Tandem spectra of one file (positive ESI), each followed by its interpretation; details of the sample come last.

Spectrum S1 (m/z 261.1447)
dominant (>60%)	86.0966 [C5H12N+ (C6H9NO5 lost)] 132.1023 [C6H14NO2+ (C5H7NO3 lost)]
major (25-60%)	84.0446 [C4H6NO+ (C7H15NO4 lost)] 244.0607
minor (5-25%)	130.0503 [C5H8NO3+ (C6H13NO2 lost)] 150.0585 198.1132 [C10H16NO3+ (CH5NO2 lost)] 226.0501 244.1183 [C11H18NO5+ (NH3 lost)] 261.1448 [C11H21N2O5+ precursor]
trace (<5%)	56.0500 72.0812 81.0338 84.0810 87.0999 104.0531 108.0446 129.0549 133.1057 142.0504 167.0817 [C8H11N2O2+ (C3H10O3 lost)] 169.0864 227.0539 243.1335 244.0972 245.0546 245.0652
ID: Tentatively gamma-Glutamylleucine, CC(C)CC(NC(=O)CCC(N)C(=O)O)C(=O)O or a related isomer (C11H20N2O5, [M+H]+). Likely class: Carboxylic acids and derivatives. Estimated probability 0.55. RT 1.1 min.
Candidates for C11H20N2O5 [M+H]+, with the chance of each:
gamma-Glutamylleucine, CC(C)CC(NC(=O)CCC(N)C(=O)O)C(=O)O 0.55
gamma-Glu-Ile, CCC(C)C(NC(=O)CCC(N)C(=O)O)C(=O)O 0.15
2-[[(4S)-4-amino-4-carboxybutanoyl]amino]hexanoic acid, CCCCC(NC(=O)CCC(N)C(=O)O)C(=O)O 0.08
something else 0.22

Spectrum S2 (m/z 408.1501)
dominant (>60%)	179.0342 [C9H7O4+]
major (25-60%)	151.0392 [C8H7O3+] 178.0502 [C9H8NO3+]
minor (5-25%)	60.0449 [C2H6NO+] 81.0338 [C5H5O+] 84.0445 [C4H6NO+] 84.0809 [C5H10N+] 86.0966 [C5H12N+] 116.0709 [C5H10NO2+] 134.0604 [C8H8NO+] 135.0445 [C8H7O2+] 136.0399 [C7H6NO2+] 136.0762 [C8H10NO+] 150.0553 [C8H8NO2+] 180.0376 182.0448 [C8H8NO4+] 196.0610 [C9H10NO4+] 213.1240 220.0608 [C11H10NO4+ (C5H16O7 lost)] 238.0708 280.0813 [C13H14NO6+ (C3H12O5 lost)] 358.1135 [C15H20NO9+ (CH6O2 lost)]
trace (<5%)	70.0655 [C4H8N+] 79.0543 106.0651 107.0494 [C7H7O+] 120.0811 122.0604 134.0361 160.0396 [C9H6NO2+] 164.0708 [C9H10NO2+] 165.0550 [C9H9O3+] 167.0348 182.0817 [C9H12NO3+] 235.1080 388.9811
ID: C16H26NO11+; most likely C16H25NO11 as [M+H]+. No structure assigned. Likely class: Organooxygen compounds. Estimated probability 0.89. RT 1.1 min.
Candidates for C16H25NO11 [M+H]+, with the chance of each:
COC1(C(=O)O)CC(O)C(NC(C)=O)C(C(OC(C)=O)C(O)COC(C)=O)O1 (in silico) 0.07
COC1(C(=O)O)CC(OC(C)=O)C(NC(C)=O)C(C(O)C(O)COC(C)=O)O1 0.03
something else 0.90

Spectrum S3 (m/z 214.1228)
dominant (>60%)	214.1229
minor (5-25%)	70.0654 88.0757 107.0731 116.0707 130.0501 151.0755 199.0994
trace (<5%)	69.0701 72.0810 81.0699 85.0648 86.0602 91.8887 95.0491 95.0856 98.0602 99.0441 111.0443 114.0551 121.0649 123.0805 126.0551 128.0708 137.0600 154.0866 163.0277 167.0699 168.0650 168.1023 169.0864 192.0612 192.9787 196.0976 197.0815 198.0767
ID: Best ion formula, uncertain: C14H16NO+. RT 1.1 min.

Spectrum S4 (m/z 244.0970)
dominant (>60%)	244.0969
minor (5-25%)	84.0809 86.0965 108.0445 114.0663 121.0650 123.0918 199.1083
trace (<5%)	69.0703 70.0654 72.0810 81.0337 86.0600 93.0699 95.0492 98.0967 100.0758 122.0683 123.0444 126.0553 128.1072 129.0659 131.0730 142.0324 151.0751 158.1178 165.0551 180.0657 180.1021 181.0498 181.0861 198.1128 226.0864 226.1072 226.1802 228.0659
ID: Best ion formula, uncertain: C14H14NO3+. RT 1.2 min.

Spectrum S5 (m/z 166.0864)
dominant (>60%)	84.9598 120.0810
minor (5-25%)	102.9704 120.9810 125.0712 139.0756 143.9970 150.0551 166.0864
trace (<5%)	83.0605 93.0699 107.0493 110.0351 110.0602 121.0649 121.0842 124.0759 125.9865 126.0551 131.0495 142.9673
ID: Composition C9H12NO2+; not identified further. Some main peaks are unassigned, so the spectrum may be mixed. RT 1.2 min.

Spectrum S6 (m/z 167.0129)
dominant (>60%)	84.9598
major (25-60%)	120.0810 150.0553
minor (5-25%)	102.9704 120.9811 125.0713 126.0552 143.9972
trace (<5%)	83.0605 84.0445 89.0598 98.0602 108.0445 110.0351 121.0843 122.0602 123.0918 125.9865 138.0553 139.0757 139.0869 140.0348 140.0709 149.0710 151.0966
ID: Reads as calcium adduct ion (CaC5H7N2O2+). Estimated probability 0.86. RT 1.2 min.

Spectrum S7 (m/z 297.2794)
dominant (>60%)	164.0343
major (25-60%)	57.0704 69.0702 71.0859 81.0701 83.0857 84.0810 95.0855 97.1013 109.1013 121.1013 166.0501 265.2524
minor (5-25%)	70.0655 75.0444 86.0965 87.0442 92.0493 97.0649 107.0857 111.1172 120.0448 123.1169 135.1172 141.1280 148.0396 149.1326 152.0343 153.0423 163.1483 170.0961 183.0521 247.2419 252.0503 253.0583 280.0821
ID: Neutral losses: CH4O to 265.2524. Low-mass fragments fit 141.1280 C9H17O+, 123.1169 C9H15+, 111.1172 C8H15+, 109.1013 C8H13+, 97.1013 C7H13+, 97.0649 C6H9O+, 95.0855 C7H11+, 92.0493 C6H6N+, 87.0442 C4H7O2+, 86.0965 C5H12N+, 84.0810 C5H10N+, 83.0857 C6H11+, 81.0701 C6H9+, 75.0444 C3H7O2+, 71.0859 C5H11+, 70.0655 C4H8N+, 69.0702 C5H9+, 57.0704 C4H9+. Possible markers: 84.0810 (lysine or pipecolate immonium), 70.0655 (proline immonium). No formula scored well. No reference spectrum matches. RT 1.2 min.

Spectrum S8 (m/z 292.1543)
dominant (>60%)	292.1542 [C16H22NO4+ precursor]
minor (5-25%)	70.0654 [C4H8N+] 72.0811 [C4H10N+] 84.0809 [C5H10N+] 86.0966 [C5H12N+] 96.0444 [C5H6NO+ (C11H16O3 lost)] 114.0552 [C5H8NO2+ (C11H14O2 lost)] 116.0707 [C5H10NO2+ (C11H12O2 lost)] 137.0236 [C7H5O3+ (C9H17NO lost)] 167.0816 179.0709 [C10H11O3+ (C6H11NO lost)] 183.0807 [C13H11O+ (C3H11NO3 lost)] 215.1069 [C14H15O2+ (C2H7NO2 lost)] 233.0806 [C13H13O4+ (C3H9N lost)] 248.0919 [C13H14NO4+ (C3H8 lost)] 274.1437 [C16H20NO3+ (H2O lost)] 275.0909
trace (<5%)	72.0447 [C3H6NO+] 81.0336 [C5H5O+] 83.0494 [C5H7O+] 84.0445 [C4H6NO+] 93.0699 [C7H9+ (C9H13NO4 lost)] 94.0652 [C6H8N+ (C10H14O4 lost)] 96.0808 [C6H10N+ (C10H12O4 lost)] 120.0809 [C8H10N+ (C8H12O4 lost)] 129.1024 137.0603 [C8H9O2+ (C8H13NO2 lost)] 138.0554 [C7H8NO2+ (C9H14O2 lost)] 150.0917 [C9H12NO+ (C7H10O3 lost)] 151.0758 [C9H11O2+ (C7H11NO2 lost)] 165.0549 [C9H9O3+ (C7H13NO lost)] 184.0841 242.1177 [C15H16NO2+ (CH6O2 lost)] 246.1477 274.1074 275.1468
ID: C16H22NO4+; most likely C16H21NO4 as [M+H]+. No structure assigned. Estimated probability 0.73. RT 1.2 min.

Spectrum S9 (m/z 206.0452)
dominant (>60%)	178.0501 [C9H8NO3+ (CO lost)] 206.0451 [C10H8NO4+ precursor]
major (25-60%)	146.0603 188.0710
minor (5-25%)	116.0530 125.0600 129.0549 136.0764 143.0708 147.0637 147.0806 179.0536 184.9699 189.0743 190.1230
trace (<5%)	71.0494 72.0811 81.0337 83.8753 84.9598 91.0542 [C7H7+ (C3HNO4 lost)] 91.8887 95.0491 105.0702 111.0443 118.0654 119.0495 119.0859 127.0758 143.9973 144.0811 159.0917 161.0962 171.0653 187.0597 189.0669
ID: [M+H]+ of C10H7NO4, probably xanthurenic acid, O=C(O)c1cc(O)c2cccc(O)c2n1. Likely class: Quinolines and derivatives. Estimated probability 0.72. RT 1.2 min.
Candidates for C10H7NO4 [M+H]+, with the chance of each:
xanthurenic acid, O=C(O)c1cc(O)c2cccc(O)c2n1 0.72
something else 0.28

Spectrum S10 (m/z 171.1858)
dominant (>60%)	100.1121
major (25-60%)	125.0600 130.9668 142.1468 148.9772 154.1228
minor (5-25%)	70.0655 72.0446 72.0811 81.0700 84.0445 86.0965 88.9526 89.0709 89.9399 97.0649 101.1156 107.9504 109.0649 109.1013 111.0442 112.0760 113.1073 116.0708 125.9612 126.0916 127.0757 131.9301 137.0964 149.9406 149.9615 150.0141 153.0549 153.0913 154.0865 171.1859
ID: C10H23N2+; most likely C10H22N2 as [M+H]+. No structure assigned. Some main peaks are unassigned, so the spectrum may be mixed. RT 1.3 min.

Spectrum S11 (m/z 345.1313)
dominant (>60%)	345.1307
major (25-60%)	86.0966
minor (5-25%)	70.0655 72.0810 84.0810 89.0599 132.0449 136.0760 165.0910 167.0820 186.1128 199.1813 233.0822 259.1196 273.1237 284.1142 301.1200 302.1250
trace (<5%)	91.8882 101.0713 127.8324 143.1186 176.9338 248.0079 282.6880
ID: Neutral losses: HNCO to 302.1250. Low-mass fragments fit 167.0820 C8H11N2O2+, 143.1186 C7H15N2O+, 136.0760 C8H10NO+, 101.0713 C4H9N2O+, 89.0599 C4H9O2+, 86.0966 C5H12N+, 84.0810 C5H10N+, 72.0810 C4H10N+, 70.0655 C4H8N+. Possible markers: 136.0760 (tyrosine immonium), 89.0599 (polyethylene glycol unit), 86.0966 (leucine or isoleucine immonium). Candidate ion formulas, none certain: C15H17N6O4+ 0.10. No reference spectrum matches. RT 1.3 min.

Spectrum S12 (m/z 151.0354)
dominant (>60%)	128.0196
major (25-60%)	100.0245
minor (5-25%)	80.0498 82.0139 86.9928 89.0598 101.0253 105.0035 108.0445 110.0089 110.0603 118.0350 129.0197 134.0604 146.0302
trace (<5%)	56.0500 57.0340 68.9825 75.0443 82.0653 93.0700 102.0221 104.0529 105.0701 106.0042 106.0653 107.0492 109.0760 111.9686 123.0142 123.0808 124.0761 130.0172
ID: Reads as magnesium adduct ion (MgC5H7N2O2+). Estimated probability 0.79. RT 1.3 min.

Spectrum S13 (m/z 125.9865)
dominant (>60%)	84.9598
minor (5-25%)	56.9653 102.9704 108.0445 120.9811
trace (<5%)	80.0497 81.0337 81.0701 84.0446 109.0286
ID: Reads as calcium adduct ion (CaC3H4NO2+). Estimated probability 0.65. RT 1.3 min.

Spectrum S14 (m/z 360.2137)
dominant (>60%)	86.0965 [C5H12N+]
major (25-60%)	199.1810 [C11H23N2O+ (C5H7NO5 lost)]
minor (5-25%)	87.0999 200.1844 227.1755 [C12H23N2O2+ (C4H7NO4 lost)] 247.1288 [C10H19N2O5+ (C6H11NO lost)]
trace (<5%)	69.0703 70.0654 84.0809
ID: C16H30N3O6+; most likely C16H29N3O6 as [M+H]+. No structure assigned. Estimated probability 0.98. RT 1.3 min.
Candidates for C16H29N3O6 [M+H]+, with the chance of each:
Ile-Ile-Asp, CCC(C)C(N)C(=O)NC(C(=O)NC(CC(=O)O)C(=O)O)C(C)CC 0.11
Ile-Leu-Asp, CCC(C)C(N)C(=O)NC(CC(C)C)C(=O)NC(CC(=O)O)C(=O)O 0.09
Leu-Ile-Asp, CCC(C)C(NC(=O)C(N)CC(C)C)C(=O)NC(CC(=O)O)C(=O)O 0.08
Leu-Leu-Asp, CC(C)CC(N)C(=O)NC(CC(C)C)C(=O)NC(CC(=O)O)C(=O)O 0.06
something else 0.66

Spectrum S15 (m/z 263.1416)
dominant (>60%)	70.0655 [C4H8N+ (C7H15NO3S lost)] 86.0965 [C5H12N+ (C6H11NO3S lost)]
major (25-60%)	263.1384
minor (5-25%)	69.0338 [C4H5O+ (C7H18N2O2S lost)] 72.0812 [C4H10N+ (C7H13NO3S lost)] 81.0337 [C5H5O+ (C6H18N2O2S lost)] 84.0445 [C4H6NO+ (C7H17NO2S lost)] 117.9071 132.1024 [C6H14NO2+ (C5H9NOS lost)] 144.0813 [C10H10N+ (CH13NO3S lost)] 150.0586 [C5H12NO2S+ (C6H11NO lost)] 159.0913 [C10H11N2+ (CH12O3S lost)] 178.0861 206.1519 217.0971 218.0812 245.0924 246.0766 246.1125 247.1083
trace (<5%)	56.9167 67.0546 91.0540 [C7H7+ (C4H16N2O3S lost)] 105.1121 130.0501 [C5H8NO3+ (C6H15NS lost)] 133.0495 134.0604 [C8H8NO+ (C3H15NO2S lost)] 160.0756 164.8032 168.9602 173.1335 218.1156
ID: Best ion formula, uncertain: C11H23N2O3S+. A better scan would help confirm this. Estimated probability 0.67. RT 1.3 min.

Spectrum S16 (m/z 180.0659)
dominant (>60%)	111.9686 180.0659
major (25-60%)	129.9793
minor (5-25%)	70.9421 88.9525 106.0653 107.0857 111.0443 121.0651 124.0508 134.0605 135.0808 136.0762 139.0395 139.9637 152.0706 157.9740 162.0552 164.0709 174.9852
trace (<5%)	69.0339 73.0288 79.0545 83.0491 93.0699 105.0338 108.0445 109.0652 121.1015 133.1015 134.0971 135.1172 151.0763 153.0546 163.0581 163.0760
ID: Best ion formula, uncertain: C9H10NO3+. May be an in-source fragment. Some main peaks are unassigned, so the spectrum may be mixed. RT 1.3 min.

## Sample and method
Species: Homo sapiens
MS platform: Q Exactive
Preparation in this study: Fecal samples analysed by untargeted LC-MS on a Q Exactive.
Material: feces
Clinical group: inflammatory bowel disease
Data set: IBD Stool Samples Metabolomics
Tags: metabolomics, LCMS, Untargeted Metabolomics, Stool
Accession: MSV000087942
